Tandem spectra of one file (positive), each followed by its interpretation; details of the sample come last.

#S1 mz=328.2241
above 60% of base peak: 328.224 [precursor]
25-60%: 267.209
5-25%: 109.101 [C8H13+], 142.075, 167.084, 169.100 [C13H13+], 173.132 [C13H17+], 209.134, 268.216
below 5%: 119.086 [C9H11+], 120.090, 129.069 [C10H9+], 148.122, 171.117 [C13H15+], 184.124, 188.150, 197.131, 211.147 [C16H19+]
Identity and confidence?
Ion C19H31NNaO2+, likely [M+Na]+ of C19H31NO2; structure open. This ion alone may not settle the call. (p = 0.74). RT = 253 s

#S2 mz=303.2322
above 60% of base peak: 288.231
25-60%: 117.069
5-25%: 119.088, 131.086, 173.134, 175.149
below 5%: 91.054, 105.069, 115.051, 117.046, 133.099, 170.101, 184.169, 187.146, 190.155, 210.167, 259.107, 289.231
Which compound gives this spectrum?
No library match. Formula: undetermined. Fragments with one fitting formula: 131.086 C10H11+, 117.069 C9H9+. RT = 256 s

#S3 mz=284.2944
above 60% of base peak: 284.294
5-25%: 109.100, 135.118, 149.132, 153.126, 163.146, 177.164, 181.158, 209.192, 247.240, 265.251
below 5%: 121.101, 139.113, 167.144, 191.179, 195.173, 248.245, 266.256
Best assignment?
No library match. Formula: undetermined. RT = 502 s

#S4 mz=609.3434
above 60% of base peak: 609.343 [precursor]
25-60%: 581.310 [C35H41N4O4+ (C2H4 lost)]
5-25%: 421.239, 422.246 [C30H32NO+], 507.271 [C32H35N4O2+], 522.298 [C35H40NO3+ (C2H5N3O lost)], 523.298, 535.308 [C34H39N4O2+ (C3H6O2 lost)], 582.316 [C35H42N4O4+•], 583.310
below 5%: 407.221, 476.253 [C28H34N3O4+], 479.253 [C31H33N3O2+•], 493.256 [C31H33N4O2+], 508.282 [C34H38NO3+], 524.295, 553.278 [C33H37N4O4+ (C4H8 lost)], 580.305 [C35H40N4O4+•]
What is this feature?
Tentative composition C37H45N4O4+. (p = 0.65). RT = 528 s.
Structure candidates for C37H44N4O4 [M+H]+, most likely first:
CCOC(=O)CCC1=C(C)c2cc3[nH]c(cc4[nH]c(cc5nc(cc1n2)C(CCC(=O)OCC)=C5C)c(C)c4CC)c(C)c3C (in silico), p=7%
CCOC(=O)CCC1=C(C)C2=NC1=CC1=NC(=CC3=NC(=CC4=NC(=C2)C(CC)=C4C)C=C3C)C(C)(C)C1CCC(=O)OCC (in silico), p=4%
CCOC(=O)CCC1=C(CCC(=O)OCC)c2cc3[nH]c(cc4cc(C)c(cc5nc(cc1n2)C(CC)=C5C)[nH]4)c(C)c3CC, p=4%
something else, p=85%

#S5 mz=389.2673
above 60% of base peak: 389.269 [precursor]
25-60%: 149.022 [C8H5O3+]
5-25%: 192.038, 193.044, 206.059, 279.157 [C16H23O4+]
below 5%: 167.033 [C8H7O4+], 387.202, 387.346
Best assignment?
Tentative composition C24H37O4+. (p = 0.69). RT = 560 s.
Structure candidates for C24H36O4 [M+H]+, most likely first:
2-hexadec-15-enoxycarbonylbenzoic acid, C=CCCCCCCCCCCCCCCOC(=O)c1ccccc1C(=O)O, p=17%
2-[(E)-hexadec-8-enoxy]carbonylbenzoic acid, CCCCCCCC=CCCCCCCCOC(=O)c1ccccc1C(=O)O, p=7%
2-[(E)-hexadec-14-enoxy]carbonylbenzoic acid, CC=CCCCCCCCCCCCCCOC(=O)c1ccccc1C(=O)O, p=6%
2-[(E)-hexadec-10-enoxy]carbonylbenzoic acid, CCCCCC=CCCCCCCCCCOC(=O)c1ccccc1C(=O)O, p=6%
2-[(E)-hexadec-9-enoxy]carbonylbenzoic acid, CCCCCCC=CCCCCCCCCOC(=O)c1ccccc1C(=O)O, p=6%
something else, p=58%

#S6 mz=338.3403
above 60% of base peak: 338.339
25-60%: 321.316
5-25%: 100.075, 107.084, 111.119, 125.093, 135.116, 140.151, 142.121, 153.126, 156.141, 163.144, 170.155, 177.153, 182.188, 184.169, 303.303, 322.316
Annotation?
The ion is C22H44NO+. RT = 563 s

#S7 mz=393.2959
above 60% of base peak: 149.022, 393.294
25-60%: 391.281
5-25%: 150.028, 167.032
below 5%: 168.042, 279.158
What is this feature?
Tentative composition C22H42NaO4+. A better scan would help confirm this. RT = 568 s

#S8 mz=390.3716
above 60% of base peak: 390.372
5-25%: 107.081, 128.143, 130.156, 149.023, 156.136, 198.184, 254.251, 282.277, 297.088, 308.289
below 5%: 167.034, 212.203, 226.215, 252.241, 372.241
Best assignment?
Tentative composition C26H48NO+. RT = 581 s

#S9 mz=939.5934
above 60% of base peak: 939.594 [precursor]
5-25%: 219.173 [C15H23O+], 240.238, 319.185, 415.175 [C23H27O7+], 416.172, 471.242, 472.240, 473.237 [C23H37O10+], 527.308, 528.297, 565.229, 584.338, 642.427, 731.402, 749.413, 935.650, 936.628
What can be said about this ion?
[M+Na]+ of C56H84O10; a weak lead is CC(C)(C)c1cc(CCC(=O)OCC(CO)(COC(=O)CCc2cc(C(C)(C)C)c(O)c(C(C)(C)C)c2)COC(=O)CCc2cc(C(C)(C)C)c(O)c(C(C)(C)C)c2)cc(C(C)(C)C)c1O or something close to it. A better scan would help confirm this. (p = 0.51). RT = 605 s.
Structure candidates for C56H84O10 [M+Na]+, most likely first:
CC(C)(C)c1cc(CCC(=O)OCC(CO)(COC(=O)CCc2cc(C(C)(C)C)c(O)c(C(C)(C)C)c2)COC(=O)CCc2cc(C(C)(C)C)c(O)c(C(C)(C)C)c2)cc(C(C)(C)C)c1O, p=31%
COCC(COC(=O)CCc1cc(C(C)C)c(O)c(C(C)(C)C)c1)(COC(=O)CCc1cc(C(C)(C)C)c(O)c(C(C)(C)C)c1)COC(=O)CCc1cc(C(C)(C)C)c(O)c(C(C)(C)C)c1, p=5%
something else, p=64%

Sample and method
Sample origin: Alcyonacea (coral)
Mass spectrometer: maXis 4G
Preparation in this study: Extracts analysed on a maXis 4G Q-TOF mass spectrometer.
Method: maXis 4G, LC-MS/MS
Material: coral extract
Project: SIO coral
